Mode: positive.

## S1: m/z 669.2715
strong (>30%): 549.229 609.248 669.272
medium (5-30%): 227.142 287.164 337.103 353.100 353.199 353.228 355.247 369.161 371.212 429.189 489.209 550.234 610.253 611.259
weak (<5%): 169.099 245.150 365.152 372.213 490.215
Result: C30H46NaO15+; most likely C30H46O15 as [M+Na]+. No structure assigned. (p = 0.75). Retention 5.4 min.
Annotated peaks: 669.272 precursor | 609.248 C28H42NaO13+ loss of C2H4O2 | 489.209 C24H34NaO9+ | 429.189 C22H30NaO7+ | 369.161 C20H26NaO5+

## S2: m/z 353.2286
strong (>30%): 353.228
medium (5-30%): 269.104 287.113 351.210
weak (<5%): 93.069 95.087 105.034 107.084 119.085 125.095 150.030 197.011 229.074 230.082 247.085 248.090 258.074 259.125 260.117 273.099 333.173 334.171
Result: Best ion formula, uncertain: C20H33O5+. This scan alone may not settle the call. Retention 4.7 min.

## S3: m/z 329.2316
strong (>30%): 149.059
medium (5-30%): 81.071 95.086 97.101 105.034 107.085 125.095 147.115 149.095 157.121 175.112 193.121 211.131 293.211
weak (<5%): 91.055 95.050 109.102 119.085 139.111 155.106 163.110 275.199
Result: A weak lead: FA 18:2;O3, C18H32O5, [M+H]+. (p = 0.58). Retention 5.0 min.
Annotated peaks: 293.211 C18H29O3+ loss of 2 H2O | 275.199 C18H27O2+ loss of 3 H2O | 211.131 C12H19O3+ | 175.112 C12H15O+ | 163.110 C11H15O+ | 157.121 C9H17O2+ | 155.106 C9H15O2+ | 149.095 C10H13O+ | 149.059 C9H9O2+ | 147.115 C11H15+ | 139.111 C9H15O+ | 125.095 C8H13O+ | 119.085 C9H11+ | 109.102 C8H13+ | 107.085 C8H11+ | 105.034 C7H5O+ | 97.101 C7H13+ | 95.086 C7H11+ | 95.050 C6H7O+ | 91.055 C7H7+ | 81.071 C6H9+

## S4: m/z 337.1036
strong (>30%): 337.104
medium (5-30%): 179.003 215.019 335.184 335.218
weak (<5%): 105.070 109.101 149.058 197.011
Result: Best ion formula, uncertain: C18H18NaO5+. This scan alone may not settle the call. Retention 5.3 min.

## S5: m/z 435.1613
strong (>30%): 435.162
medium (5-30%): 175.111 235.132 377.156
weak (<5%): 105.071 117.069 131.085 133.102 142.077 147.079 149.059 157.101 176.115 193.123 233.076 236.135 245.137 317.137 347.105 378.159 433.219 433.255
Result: Best ion formula, uncertain: C20H28NaO9+. (p = 0.68). Retention 4.8 min.
Annotated peaks: 435.162 precursor | 347.105 C16H20NaO7+ loss of C4H8O2 | 233.076 C11H14NaO4+ | 193.123 C12H17O2+ | 157.101 C12H13+ | 149.059 C9H9O2+ | 133.102 C10H13+ | 131.085 C10H11+ | 117.069 C9H9+ | 105.071 C8H9+

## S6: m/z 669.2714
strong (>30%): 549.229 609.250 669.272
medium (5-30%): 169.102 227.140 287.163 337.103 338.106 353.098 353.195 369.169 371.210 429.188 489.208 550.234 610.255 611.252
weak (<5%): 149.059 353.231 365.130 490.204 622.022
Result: C30H46NaO15+; most likely C30H46O15 as [M+Na]+. No structure assigned. This scan alone may not settle the call. (p = 0.71). Retention 5.4 min.
Annotated peaks: 669.272 precursor | 609.250 C28H42NaO13+ loss of C2H4O2 | 489.208 C24H34NaO9+ | 429.188 C22H30NaO7+ | 369.169 C20H26NaO5+ | 169.102 C13H13+ | 149.059 C9H9O2+

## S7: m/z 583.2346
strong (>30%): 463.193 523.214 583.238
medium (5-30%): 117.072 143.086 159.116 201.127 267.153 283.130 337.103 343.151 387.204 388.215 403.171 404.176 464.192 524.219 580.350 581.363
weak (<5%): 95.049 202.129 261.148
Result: Best ion formula, uncertain: C26H40NaO13+. (p = 0.58). Retention 5.0 min.
Annotated peaks: 583.238 precursor | 403.171 C20H28NaO7+ | 387.204 C19H31O8+ | 343.151 C18H24NaO5+ | 267.153 C13H24NaO4+ | 201.127 C14H17O+ | 143.086 C11H11+ | 95.049 C6H7O+

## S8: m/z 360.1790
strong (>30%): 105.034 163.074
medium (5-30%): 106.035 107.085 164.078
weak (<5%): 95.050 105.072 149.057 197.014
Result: Tentatively Di(propylene glycol) dibenzoate, CC(COCC(C)OC(=O)c1ccccc1)OC(=O)c1ccccc1 (C20H22O5, [M+NH4]+). Class: Benzene and substituted derivatives. (p = 0.63). Retention 4.1 min.
Annotated peaks: 163.074 C10H11O2+ | 149.057 C9H9O2+ | 107.085 C8H11+ | 105.034 C7H5O+ | 95.050 C6H7O+
Chance of each structure for C20H22O5 [M+NH4]+: Di(propylene glycol) dibenzoate, CC(COCC(C)OC(=O)c1ccccc1)OC(=O)c1ccccc1 63% | 2-(2-benzoyloxypropoxy)propyl benzoate, CC(COC(=O)c1ccccc1)OCC(C)OC(=O)c1ccccc1 14% | 2-(1-benzoyloxypropan-2-yloxy)propyl benzoate, CC(COC(=O)c1ccccc1)OC(C)COC(=O)c1ccccc1 6% | 3-(3-benzoyloxypropoxy)propyl benzoate, O=C(OCCCOCCCOC(=O)c1ccccc1)c1ccccc1 4% | none of these 13%

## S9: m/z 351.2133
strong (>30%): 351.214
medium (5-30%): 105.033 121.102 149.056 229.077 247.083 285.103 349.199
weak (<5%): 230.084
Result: Ion formula C20H31O5+; adduct and structure open. This scan alone may not settle the call. Retention 4.9 min.

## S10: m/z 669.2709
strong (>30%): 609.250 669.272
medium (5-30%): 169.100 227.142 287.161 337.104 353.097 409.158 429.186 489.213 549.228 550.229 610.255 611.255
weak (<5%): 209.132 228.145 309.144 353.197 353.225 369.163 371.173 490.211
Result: Best ion formula, uncertain: C30H46NaO15+. This scan alone may not settle the call. (p = 0.73). Retention 5.3 min.
Annotated peaks: 669.272 precursor | 609.250 C28H42NaO13+ loss of C2H4O2 | 429.186 C22H30NaO7+ | 409.158 C13H29O14+ | 371.173 C18H27O8+ | 369.163 C20H26NaO5+ | 353.197 C19H29O6+ | 209.132 C16H17+

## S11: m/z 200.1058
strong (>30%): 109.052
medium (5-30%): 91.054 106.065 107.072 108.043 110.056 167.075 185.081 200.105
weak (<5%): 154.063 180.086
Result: Tentatively 3-(4-methylanilino)phenol, Cc1ccc(Nc2cccc(O)c2)cc1 or a related isomer (C13H13NO, [M+H]+). Class: Benzene and substituted derivatives. (p = 0.50). Retention 5.1 min.
Annotated peaks: 200.105 precursor | 108.043 C6H6NO+ loss of C7H8 | 106.065 C7H8N+ loss of C6H6O | 91.054 C7H7+

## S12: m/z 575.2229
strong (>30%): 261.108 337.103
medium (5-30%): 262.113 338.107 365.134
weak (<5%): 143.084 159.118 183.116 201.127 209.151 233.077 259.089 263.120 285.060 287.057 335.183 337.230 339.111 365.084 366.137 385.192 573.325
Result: Best ion formula, uncertain: C31H36NaO9+. (p = 0.60). Retention 5.1 min.

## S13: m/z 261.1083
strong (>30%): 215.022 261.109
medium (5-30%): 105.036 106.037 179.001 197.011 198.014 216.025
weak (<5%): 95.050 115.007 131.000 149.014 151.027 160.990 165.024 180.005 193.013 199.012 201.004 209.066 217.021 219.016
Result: Best ion formula, uncertain: C13H18NaO4+. Another ion of the same compound would help confirm this. Some main peaks are unassigned, so the spectrum may be mixed. Retention 4.6 min.

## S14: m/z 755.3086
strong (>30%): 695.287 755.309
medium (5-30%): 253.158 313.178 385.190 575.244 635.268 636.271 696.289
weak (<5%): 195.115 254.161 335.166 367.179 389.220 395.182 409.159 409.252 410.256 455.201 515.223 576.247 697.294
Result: Best ion formula, uncertain: C34H52NaO17+. (p = 0.67). Retention 5.5 min.
Annotated peaks: 755.309 precursor | 575.244 C28H40NaO11+ | 515.223 C26H36NaO9+ | 455.201 C24H32NaO7+

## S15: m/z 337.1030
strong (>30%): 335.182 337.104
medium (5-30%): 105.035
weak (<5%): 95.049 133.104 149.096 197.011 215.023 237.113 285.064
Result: Best ion formula, uncertain: C18H18NaO5+. This scan alone may not settle the call. Some main peaks are unassigned, so the spectrum may be mixed. Retention 4.3 min.

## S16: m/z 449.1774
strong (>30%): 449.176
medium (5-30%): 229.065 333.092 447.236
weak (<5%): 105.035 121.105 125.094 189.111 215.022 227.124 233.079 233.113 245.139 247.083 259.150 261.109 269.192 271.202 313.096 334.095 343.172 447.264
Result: Best ion formula, uncertain: C21H30NaO9+. This scan alone may not settle the call. (p = 0.88). Retention 5.1 min.
Annotated peaks: 449.176 precursor | 333.092 C15H18NaO7+ | 269.192 C19H25O+ | 247.083 C10H15O7+ | 245.139 C12H21O5+ | 233.113 C12H18NaO3+ | 227.124 C10H20NaO4+ | 189.111 C9H17O4+ | 105.035 C7H5O+

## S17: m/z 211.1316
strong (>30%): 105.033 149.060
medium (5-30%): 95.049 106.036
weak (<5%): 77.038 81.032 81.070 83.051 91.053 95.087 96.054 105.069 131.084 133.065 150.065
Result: C12H19O3+; most likely C12H18O3 as [M+H]+. No structure assigned. This scan alone may not settle the call. (p = 0.76). Retention 5.0 min.
Annotated peaks: 149.060 C9H9O2+ loss of C3H10O | 105.033 C7H5O+ | 95.049 C6H7O+

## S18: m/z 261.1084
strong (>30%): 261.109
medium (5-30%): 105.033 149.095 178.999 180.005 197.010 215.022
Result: Best ion formula, uncertain: C13H18NaO4+. Another ion of the same compound would help confirm this. Retention 4.5 min.

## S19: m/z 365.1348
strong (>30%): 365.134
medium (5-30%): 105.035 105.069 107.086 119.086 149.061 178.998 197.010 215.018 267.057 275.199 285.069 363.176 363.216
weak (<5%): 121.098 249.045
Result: Best ion formula, uncertain: C20H22NaO5+. This scan alone may not settle the call. Retention 5.3 min.

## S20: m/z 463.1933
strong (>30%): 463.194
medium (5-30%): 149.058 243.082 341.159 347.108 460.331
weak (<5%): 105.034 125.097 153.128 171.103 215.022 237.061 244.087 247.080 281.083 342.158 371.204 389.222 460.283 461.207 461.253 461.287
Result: Best ion formula, uncertain: C22H32NaO9+. This scan alone may not settle the call. (p = 0.79). Retention 5.4 min.
Annotated peaks: 463.194 precursor | 347.108 C16H20NaO7+ | 237.061 C8H13O8+ | 153.128 C10H17O+ | 125.097 C8H13O+ | 105.034 C7H5O+

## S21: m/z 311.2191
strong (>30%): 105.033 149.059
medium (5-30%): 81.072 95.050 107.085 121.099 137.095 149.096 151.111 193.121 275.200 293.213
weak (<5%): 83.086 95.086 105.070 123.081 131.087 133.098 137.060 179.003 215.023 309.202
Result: C18H31O4+; most likely C18H30O4 as [M+H]+. No structure assigned. (p = 0.74). Retention 4.9 min.
Annotated peaks: 293.213 C18H29O3+ loss of H2O | 275.200 C18H27O2+ loss of 2 H2O | 193.121 C12H17O2+ | 151.111 C10H15O+ | 149.096 C10H13O+ | 149.059 C9H9O2+ | 137.095 C9H13O+ | 137.060 C8H9O2+ | 131.087 C10H11+ | 123.081 C8H11O+ | 121.099 C9H13+ | 107.085 C8H11+ | 105.070 C8H9+ | 105.033 C7H5O+ | 95.086 C7H11+ | 95.050 C6H7O+ | 83.086 C6H11+

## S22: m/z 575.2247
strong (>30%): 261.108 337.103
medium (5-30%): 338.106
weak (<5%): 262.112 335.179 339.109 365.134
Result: Best ion formula, uncertain: C31H36NaO9+. (p = 0.60). Retention 4.4 min.

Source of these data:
Organism or sample type: Homo sapiens
MS platform: maXis
Preparation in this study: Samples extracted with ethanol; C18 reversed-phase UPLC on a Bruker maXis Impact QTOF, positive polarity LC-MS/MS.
Clinical group: healthy late preterm infant
Method: C18 RP-UPLC maXis Impact positive mode
Material: oral cavity swab
Repository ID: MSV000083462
